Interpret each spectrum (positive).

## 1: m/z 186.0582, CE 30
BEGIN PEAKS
186.0583 ... 1000 C8H12NO2S+ precursor
106.0653 ... 58 C7H8N+
84.9598 ... 29
168.0478 ... 20 C8H10NOS+
93.0575 ... 11 C6H7N+•
123.1173 ... 7
END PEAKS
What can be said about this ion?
Best ion formula, uncertain: C8H12NO2S+. Estimated probability 0.62. Eluted at 0.5 min.

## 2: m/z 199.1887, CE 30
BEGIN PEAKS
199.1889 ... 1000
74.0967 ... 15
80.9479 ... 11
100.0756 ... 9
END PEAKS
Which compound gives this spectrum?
Best ion formula, uncertain: C12H24NO+. The selected precursor is its M+1 isotope peak. Estimated probability 0.82. Eluted at 0.3 min.

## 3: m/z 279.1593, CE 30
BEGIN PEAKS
149.0235 ... 1000 C8H5O3+
205.0870 ... 22
END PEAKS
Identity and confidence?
[M+H]+ of C16H22O4; a weak lead is Dibutyl phthalate, CCCCOC(=O)c1ccccc1C(=O)OCCCC or something close to it. Likely class: Benzene and substituted derivatives. Estimated probability 0.61. Eluted at 0.5 min.
Possible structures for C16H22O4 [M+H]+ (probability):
  Dibutyl phthalate, CCCCOC(=O)c1ccccc1C(=O)OCCCC (48%)
  Diisobutyl phthalate, CC(C)COC(=O)c1ccccc1C(=O)OCC(C)C (6%)
  Octyl hydrogen phthalate, CCCCCCCCOC(=O)c1ccccc1C(=O)O (6%)
  other (40%)

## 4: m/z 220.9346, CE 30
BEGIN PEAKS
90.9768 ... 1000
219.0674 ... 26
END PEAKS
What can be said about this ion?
Likely inorganic or metal-containing ion. Estimated probability 0.65. Eluted at 0.4 min.

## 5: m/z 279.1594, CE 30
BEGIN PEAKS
149.0235 ... 1000 C8H5O3+
205.0863 ... 24
END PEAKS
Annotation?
[M+H]+ of C16H22O4; a weak lead is Dibutyl phthalate, CCCCOC(=O)c1ccccc1C(=O)OCCCC or something close to it. Estimated probability 0.52. Eluted at 0.5 min.
Possible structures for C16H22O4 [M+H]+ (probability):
  Dibutyl phthalate, CCCCOC(=O)c1ccccc1C(=O)OCCCC (47%)
  Diisobutyl phthalate, CC(C)COC(=O)c1ccccc1C(=O)OCC(C)C (6%)
  Octyl hydrogen phthalate, CCCCCCCCOC(=O)c1ccccc1C(=O)O (5%)
  other (42%)

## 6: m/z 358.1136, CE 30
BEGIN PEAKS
207.0655 ... 1000 C11H11O4+
175.0392 ... 341 C10H7O3+
147.0441 ... 67 C9H7O2+
119.0493 ... 41 C8H7O+
161.0958 ... 37
179.1068 ... 22
END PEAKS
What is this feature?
Tentatively Sinapoyl malate, COc1cc(C=CC(=O)OC(CC(=O)O)C(=O)O)cc(OC)c1O (C15H16O9, [M+NH4]+). Likely class: Cinnamic acids and derivatives. Estimated probability 0.55. Eluted at 0.5 min.
Possible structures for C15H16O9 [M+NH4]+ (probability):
  Sinapoyl malate, COc1cc(C=CC(=O)OC(CC(=O)O)C(=O)O)cc(OC)c1O (55%)
  other (45%)

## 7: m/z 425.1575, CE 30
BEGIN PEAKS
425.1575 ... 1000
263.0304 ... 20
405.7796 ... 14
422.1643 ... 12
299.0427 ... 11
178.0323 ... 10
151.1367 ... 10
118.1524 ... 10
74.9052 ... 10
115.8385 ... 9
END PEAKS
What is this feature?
Best ion formula, uncertain: C22H26NaO7+. A better scan would help confirm this. The spectrum may be mixed. Eluted at 0.4 min.

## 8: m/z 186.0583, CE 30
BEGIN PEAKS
186.0583 ... 1000 C8H12NO2S+ precursor
106.0652 ... 57 C7H8N+
168.0478 ... 19 C8H10NOS+
93.0573 ... 14 C6H7N+•
84.9598 ... 9
END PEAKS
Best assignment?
Best ion formula, uncertain: C8H12NO2S+. Estimated probability 0.62. Eluted at 0.5 min.

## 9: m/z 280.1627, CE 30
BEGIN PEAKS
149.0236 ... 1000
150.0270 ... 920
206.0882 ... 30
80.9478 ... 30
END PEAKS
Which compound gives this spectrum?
Likely formula C16H22O4 ([M+H]+, ion C16H23O4+). The selected precursor is its M+1 isotope peak. Estimated probability 0.71. Eluted at 0.4 min.

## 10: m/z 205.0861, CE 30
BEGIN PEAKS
149.0235 ... 1000 C8H5O3+
END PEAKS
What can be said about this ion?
Best ion formula, uncertain: C12H13O3+. Possibly formed in the source. Estimated probability 0.87. Eluted at 0.3 min.

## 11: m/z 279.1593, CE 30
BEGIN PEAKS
149.0235 ... 1000 C8H5O3+
80.9480 ... 90
205.0868 ... 21
END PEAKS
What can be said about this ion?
Likely formula C16H22O4 ([M+H]+, ion C16H23O4+). Estimated probability 0.77. Eluted at 0.4 min.
Possible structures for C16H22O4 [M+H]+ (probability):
  Dibutyl phthalate, CCCCOC(=O)c1ccccc1C(=O)OCCCC (41%)
  Diisobutyl phthalate, CC(C)COC(=O)c1ccccc1C(=O)OCC(C)C (5%)
  Octyl hydrogen phthalate, CCCCCCCCOC(=O)c1ccccc1C(=O)O (4%)
  other (50%)

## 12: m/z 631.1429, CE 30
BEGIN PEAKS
631.1431 ... 1000 C28H32KO14+ precursor
407.0752 ... 163 C17H20KO9+
207.0651 ... 105 C11H11O4+
175.0393 ... 44 C10H7O3+
341.1528 ... 21 C19H26KO3+
599.2437 ... 14
368.1409 ... 13
219.0350 ... 12 C4H11O10+
508.2104 ... 11
446.2668 ... 11
514.2446 ... 10
280.7818 ... 10
607.7327 ... 10
END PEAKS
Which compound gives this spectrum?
Likely Disinapoyl Hexoside, COc1cc(C=CC(=O)OC2OC(CO)C(O)C(O)C2OC(=O)C=Cc2cc(OC)c(O)c(OC)c2)cc(OC)c1O or a close isomer (C28H32O14, [M+K]+). Estimated probability 0.83. Eluted at 0.5 min.
Possible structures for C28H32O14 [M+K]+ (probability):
  Disinapoyl Hexoside, COc1cc(C=CC(=O)OC2OC(CO)C(O)C(O)C2OC(=O)C=Cc2cc(OC)c(O)c(OC)c2)cc(OC)c1O (49%)
  COc1cc(C=CC(=O)OC2OC(CO)C(O)C(OC(=O)C=Cc3cc(OC)c(O)c(OC)c3)C2O)cc(OC)c1O (9%)
  COc1cc(C=CC(=O)OCC2OC(OC(=O)C=Cc3cc(OC)c(O)c(OC)c3)C(O)C(O)C2O)cc(OC)c1O (4%)
  other (38%)

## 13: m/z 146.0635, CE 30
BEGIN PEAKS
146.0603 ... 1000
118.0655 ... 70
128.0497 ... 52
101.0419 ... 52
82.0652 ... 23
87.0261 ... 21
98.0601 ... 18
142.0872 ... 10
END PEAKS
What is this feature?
Neutral losses: CH3NO to 101.0419, CH4S to 98.0601. Low-mass fragments fit 98.0601 C5H8NO+, 82.0652 C5H8N+. Eluted at 0.5 min.

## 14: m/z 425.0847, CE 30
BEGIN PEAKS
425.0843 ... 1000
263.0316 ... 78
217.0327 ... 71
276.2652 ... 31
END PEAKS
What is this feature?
Ion formula C17H22KO10+; adduct and structure open. This ion alone may not settle the call. Eluted at 0.4 min.

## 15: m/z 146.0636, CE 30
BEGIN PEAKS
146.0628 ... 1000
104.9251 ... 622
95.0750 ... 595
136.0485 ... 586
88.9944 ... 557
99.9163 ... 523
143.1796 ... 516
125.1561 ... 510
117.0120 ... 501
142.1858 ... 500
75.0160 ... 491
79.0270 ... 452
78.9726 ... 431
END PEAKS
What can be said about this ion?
Ion formula C6H12NOS+; adduct and structure open. A better scan would help confirm this. Some main peaks are unassigned, so the spectrum may be mixed. Eluted at 0.4 min.

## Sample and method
Source: Arabidopsis thaliana
Mass spectrometer: Thermo Q Exactive HF hybrid Orbitrap
Sample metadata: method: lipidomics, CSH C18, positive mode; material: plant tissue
Study: Arabidopsis Nit1 knockout metabolomics
